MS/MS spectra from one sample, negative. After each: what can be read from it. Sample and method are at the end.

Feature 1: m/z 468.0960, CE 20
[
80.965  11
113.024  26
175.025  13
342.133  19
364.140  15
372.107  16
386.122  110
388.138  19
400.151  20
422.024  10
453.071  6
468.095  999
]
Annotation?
Tentative formulas, best first: C20H22NO10S- (84% of fragment height). Mass differences fit SO3 to 388.138. Low-mass fragments fit 113.024 C5H5O3-. Often a marker: 113.024 (hexuronic acid or hexose fragment); isomers are possible.

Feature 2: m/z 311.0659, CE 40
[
82.030  63
100.004  301 [C3H2NO3-]
116.050  303
142.066  999
146.961  272
155.074  155
156.082  58 [C11H10N- (C3F3NO3 lost)]
168.045  88
170.061  172
174.956  80
197.072  189
199.088  279
221.070  86
231.067  48
]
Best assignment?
Tentative composition C14H10F3N2O3-.

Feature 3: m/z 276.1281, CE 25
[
147.085  999 [C7H15OS- (C5H7NO3 lost)]
169.123  17
185.884  10
276.125  18 [C12H22NO4S- (precursor)]
]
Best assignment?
C12H22NO4S-; most likely C12H23NO4S as [M-H]-. No structure assigned. Likely class: Carboxylic acids and derivatives.

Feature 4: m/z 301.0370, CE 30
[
100.004  999 [C3H2NO3-]
116.050  235 [C8H6N- (H9ClNO6P lost)]
130.087  80 [C6H12NO2- (C2H3ClNO4P lost)]
142.066  622
164.012  109
164.927  80
168.046  126
170.061  67
171.093  78
199.088  846
221.070  83
243.078  346
265.060  173 [C8H14N2O6P- (HCl lost)]
286.049  82
]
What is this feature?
C8H15ClN2O6P-; most likely C8H15N2O6P as [M+Cl]-. No structure assigned. This ion alone may not settle the call.

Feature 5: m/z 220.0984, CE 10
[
102.056  940 [C4H8NO2- (C8H6O lost)]
148.954  21
152.978  12
174.921  15
202.913  59
220.098  999 [C12H14NO3- (precursor)]
]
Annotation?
C12H14NO3-; most likely C12H15NO3 as [M-H]-. No structure assigned.
Ranked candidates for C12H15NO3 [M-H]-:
4-[(2-phenylacetyl)amino]butanoic acid, O=C(O)CCCNC(=O)Cc1ccccc1 0.10
2-methyl-2-[(2-phenylacetyl)amino]propanoic acid, CC(C)(NC(=O)Cc1ccccc1)C(=O)O 0.07
other 0.83

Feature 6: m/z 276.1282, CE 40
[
79.957  22
101.043  54 [C5H9S- (C7H13NO4 lost)]
129.074  17
130.066  37
145.069  12
146.961  18
147.085  999 [C7H15OS- (C5H7NO3 lost)]
169.123  28
181.083  16
261.096  13
]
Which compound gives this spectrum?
Tentative composition C12H22NO4S-. Likely class: Carboxylic acids and derivatives. This scan alone may not settle the call.
Ranked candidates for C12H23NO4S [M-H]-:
CC(=O)NC(CSCCCCCCCO)C(=O)O (in silico) 0.07
CCCCCC(O)CSCC(NC(C)=O)C(=O)O (in silico) 0.04
other 0.89

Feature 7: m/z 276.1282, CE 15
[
147.085  999 [C7H15OS- (C5H7NO3 lost)]
174.956  10
213.113  22
229.874  10
261.077  10
276.128  357 [C12H22NO4S- (precursor)]
]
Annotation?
C12H22NO4S-; most likely C12H23NO4S as [M-H]-. No structure assigned. Likely class: Carboxylic acids and derivatives.
Ranked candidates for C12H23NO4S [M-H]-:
CC(=O)NC(CSCCCCCCCO)C(=O)O (in silico) 0.10
CCCCCC(O)CSCC(NC(C)=O)C(=O)O (in silico) 0.06
other 0.84

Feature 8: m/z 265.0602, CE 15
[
96.969  9 [H2O4P- (C8H12N2O2 lost)]
142.066  5
155.074  10
170.061  29
181.077  7
197.072  23
198.080  15
221.070  123 [C7H14N2O4P- (CO2 lost)]
221.095  7
221.117  14
225.067  11
239.080  28
247.049  59 [C8H12N2O5P- (H2O lost)]
265.060  999 [C8H14N2O6P- (precursor)]
]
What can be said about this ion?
Tentative composition C8H14N2O6P-. This scan alone may not settle the call.

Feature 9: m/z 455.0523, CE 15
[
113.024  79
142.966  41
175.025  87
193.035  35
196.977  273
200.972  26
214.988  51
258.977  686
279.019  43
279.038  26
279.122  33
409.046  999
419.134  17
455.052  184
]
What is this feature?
Tentative formulas, best first: C15H19O14S- (89% of fragment height). Under C15H19O14S-: peaks explained: 409.046 C14H17O12S-, 258.977 C5H7O10S-, 214.988 C4H7O8S-, 196.977 C4H5O7S-, 175.025 C6H7O6-, 142.966 CH3O6S-, 113.024 C5H5O3-. Mass differences fit CH2O2 to 409.046.

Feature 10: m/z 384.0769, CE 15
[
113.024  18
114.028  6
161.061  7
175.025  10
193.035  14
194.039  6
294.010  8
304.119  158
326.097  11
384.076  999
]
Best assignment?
Tentative formulas, best first: C16H20NO6P2- (85% of fragment height). Mass differences fit SO3 to 304.119. Low-mass fragments fit 113.024 C5H5O3-.

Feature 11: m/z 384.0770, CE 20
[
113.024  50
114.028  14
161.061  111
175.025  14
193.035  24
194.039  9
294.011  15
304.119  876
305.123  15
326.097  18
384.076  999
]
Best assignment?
Tentative formulas, best first: C16H20NO6P2- (84% of fragment height). Mass differences fit SO3 to 304.119. Low-mass fragments fit 113.024 C5H5O3-.

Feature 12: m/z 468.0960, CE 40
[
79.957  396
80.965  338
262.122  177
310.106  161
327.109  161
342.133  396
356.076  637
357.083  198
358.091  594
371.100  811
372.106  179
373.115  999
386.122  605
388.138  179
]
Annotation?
Tentative formulas, best first: C20H22NO10S- (100% of fragment height). Mass differences fit SO3 to 388.138.

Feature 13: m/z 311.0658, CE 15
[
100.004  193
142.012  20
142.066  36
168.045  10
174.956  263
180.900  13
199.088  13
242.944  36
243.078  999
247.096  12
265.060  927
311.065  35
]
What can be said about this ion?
Mass differences fit CH2O2 to 265.060. Low-mass fragments fit 100.004 C3H2NO3-.

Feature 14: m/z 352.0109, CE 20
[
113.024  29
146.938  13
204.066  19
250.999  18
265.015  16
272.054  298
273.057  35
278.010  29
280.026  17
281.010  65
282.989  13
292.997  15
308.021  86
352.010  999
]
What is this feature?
Mass differences fit CO2 to 308.021, SO3 to 272.054.

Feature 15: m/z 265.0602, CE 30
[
65.996  76
142.066  152
153.058  161
154.066  180
155.074  951
170.061  709
172.077  81
180.069  86
181.077  233
197.072  999
198.080  239
221.070  493 [C7H14N2O4P- (CO2 lost)]
247.049  111 [C8H12N2O5P- (H2O lost)]
265.060  150 [C8H14N2O6P- (precursor)]
]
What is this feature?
Tentative composition C8H14N2O6P-. This scan alone may not settle the call.

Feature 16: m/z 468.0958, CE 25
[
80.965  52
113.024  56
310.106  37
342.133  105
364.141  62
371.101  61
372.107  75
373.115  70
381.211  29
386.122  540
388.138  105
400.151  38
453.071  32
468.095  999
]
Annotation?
Tentative formulas, best first: C20H22NO10S- (89% of fragment height). Mass differences fit SO3 to 388.138. Low-mass fragments fit 113.024 C5H5O3-.

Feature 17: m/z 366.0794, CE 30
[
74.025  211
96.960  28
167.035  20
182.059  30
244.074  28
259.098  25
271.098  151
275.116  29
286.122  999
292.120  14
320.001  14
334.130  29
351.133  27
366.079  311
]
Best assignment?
Mass differences fit SO3 to 286.122. Low-mass fragments fit 74.025 C2H4NO2-. Often a marker: 74.025 (glycinate); isomers are possible.

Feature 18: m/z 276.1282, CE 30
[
130.066  16
146.961  10
147.085  999 [C7H15OS- (C5H7NO3 lost)]
169.123  24
261.096  17
]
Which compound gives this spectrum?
Tentative composition C12H22NO4S-. Likely class: Carboxylic acids and derivatives. This scan alone may not settle the call.
Ranked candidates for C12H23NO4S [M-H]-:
CC(=O)NC(CSCCCCCCCO)C(=O)O (in silico) 0.07
CCCCCC(O)CSCC(NC(C)=O)C(=O)O (in silico) 0.04
other 0.89

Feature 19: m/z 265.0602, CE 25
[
65.996  93
142.066  135
153.058  107
154.066  134
155.074  687
170.061  740
181.077  260
194.059  84 [C6H13NO4P- (C2HNO2 lost)]
197.072  852
198.080  348
221.070  999 [C7H14N2O4P- (CO2 lost)]
239.080  85
247.049  309 [C8H12N2O5P- (H2O lost)]
265.060  754 [C8H14N2O6P- (precursor)]
]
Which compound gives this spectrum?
Tentative composition C8H14N2O6P-. This scan alone may not settle the call.

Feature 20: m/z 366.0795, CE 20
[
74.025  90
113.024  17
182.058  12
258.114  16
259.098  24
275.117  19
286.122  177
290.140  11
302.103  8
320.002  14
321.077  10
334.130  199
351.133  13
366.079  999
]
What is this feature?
Mass differences fit SO3 to 286.122. Low-mass fragments fit 113.024 C5H5O3-, 74.025 C2H4NO2-. Often a marker: 74.025 (glycinate); isomers are possible.

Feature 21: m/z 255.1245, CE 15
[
113.060  6 [C6H9O2- (C7H10O3 lost)]
131.046  5
149.097  18 [C10H13O- (C3H6O4 lost)]
158.951  7
187.098  11 [C9H15O4- (C4H4O lost)]
193.123  12 [C12H17O2- (CH2O3 lost)]
211.134  21 [C12H19O3- (CO2 lost)]
219.845  6
237.125  19
255.124  999 [C13H19O5- (precursor)]
]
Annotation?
C13H19O5-; most likely C13H20O5 as [M-H]-. No structure assigned.
Ranked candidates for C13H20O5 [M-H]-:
2-(4-hydroxycyclohexyl)-3-propan-2-ylbut-2-enedioic acid, CC(C)C(C(=O)O)=C(C(=O)O)C1CCC(O)CC1 0.43
other 0.57

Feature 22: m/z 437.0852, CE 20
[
113.024  15 [C5H5O3-]
135.045  75 [C8H7O2-]
175.024  7
195.096  40 [C10H15N2S-]
212.986  73 [C8H5O5S-]
215.002  60 [C8H7O5S-]
261.075  6
357.128  37 [C19H21N2O3S- (SO3 lost)]
392.027  18 [C17H14NO6S2- (C2H7N lost)]
409.090  13 [C18H21N2O5S2- (CO lost)]
437.085  999 [C19H21N2O6S2- (precursor)]
]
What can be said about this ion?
C19H21N2O6S2-; most likely C19H22N2O6S2 as [M-H]-. No structure assigned. Likely class: Benzothiazepines.

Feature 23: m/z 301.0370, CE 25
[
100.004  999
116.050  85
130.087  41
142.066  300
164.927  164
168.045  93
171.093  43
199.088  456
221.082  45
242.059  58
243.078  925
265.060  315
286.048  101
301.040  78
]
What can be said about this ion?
Tentative composition C8H15ClN2O6P-. This ion alone may not settle the call.

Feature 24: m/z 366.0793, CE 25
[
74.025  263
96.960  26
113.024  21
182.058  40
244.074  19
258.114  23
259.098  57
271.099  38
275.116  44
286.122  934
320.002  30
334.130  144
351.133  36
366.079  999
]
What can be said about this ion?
Mass differences fit SO3 to 286.122. Low-mass fragments fit 74.025 C2H4NO2-. Often a marker: 74.025 (glycinate); isomers are possible.

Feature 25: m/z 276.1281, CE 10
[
147.085  564 [C7H15OS- (C5H7NO3 lost)]
174.956  10
213.113  15
229.874  19
276.128  999 [C12H22NO4S- (precursor)]
]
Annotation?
Tentative composition C12H22NO4S-. Likely class: Carboxylic acids and derivatives. This scan alone may not settle the call.
Ranked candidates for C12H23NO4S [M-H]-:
CC(=O)NC(CSCCCCCCCO)C(=O)O (in silico) 0.07
CCCCCC(O)CSCC(NC(C)=O)C(=O)O (in silico) 0.04
other 0.89

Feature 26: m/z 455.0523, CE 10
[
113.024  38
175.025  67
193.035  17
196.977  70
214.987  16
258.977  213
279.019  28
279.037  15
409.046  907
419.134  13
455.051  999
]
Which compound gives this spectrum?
Tentative formulas, best first: C15H19O14S- (96% of fragment height). Under C15H19O14S-: fragment formulas: 409.046 C14H17O12S-, 258.977 C5H7O10S-, 196.977 C4H5O7S-, 175.025 C6H7O6-, 113.024 C5H5O3-. Mass differences fit CH2O2 to 409.046.

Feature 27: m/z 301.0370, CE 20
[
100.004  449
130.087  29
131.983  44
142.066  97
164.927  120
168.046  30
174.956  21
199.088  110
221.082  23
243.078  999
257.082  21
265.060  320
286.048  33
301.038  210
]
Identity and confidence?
Tentative composition C8H15ClN2O6P-. This ion alone may not settle the call.

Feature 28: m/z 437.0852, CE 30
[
107.050  47 [C7H7O-]
113.024  34
133.029  126 [C8H5O2-]
135.045  999 [C8H7O2-]
136.048  36
195.096  877 [C10H15N2S-]
196.099  37
212.986  584 [C8H5O5S-]
215.002  310 [C8H7O5S-]
312.070  38
357.128  108 [C19H21N2O3S- (SO3 lost)]
392.027  59 [C17H14NO6S2- (C2H7N lost)]
409.090  109 [C18H21N2O5S2- (CO lost)]
437.085  486 [C19H21N2O6S2- (precursor)]
]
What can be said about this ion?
C19H21N2O6S2-; most likely C19H22N2O6S2 as [M-H]-. No structure assigned. Likely class: Benzothiazepines.

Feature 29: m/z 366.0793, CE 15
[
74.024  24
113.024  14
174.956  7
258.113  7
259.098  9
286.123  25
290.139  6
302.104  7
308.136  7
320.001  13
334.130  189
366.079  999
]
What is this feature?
Mass differences fit SO3 to 286.123. Low-mass fragments fit 74.024 C2H4NO2-.

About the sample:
Organism listed for the study: Homo sapiens
Dataset: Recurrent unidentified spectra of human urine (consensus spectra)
